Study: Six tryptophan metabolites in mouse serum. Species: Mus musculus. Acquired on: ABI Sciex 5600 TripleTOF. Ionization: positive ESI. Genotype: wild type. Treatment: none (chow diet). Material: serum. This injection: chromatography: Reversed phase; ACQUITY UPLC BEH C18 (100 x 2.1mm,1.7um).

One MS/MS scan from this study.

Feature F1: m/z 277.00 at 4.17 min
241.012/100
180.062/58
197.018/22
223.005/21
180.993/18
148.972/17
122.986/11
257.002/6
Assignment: Reads as inorganic or metal-containing ion. A better scan would help confirm this. Estimated probability 0.78.
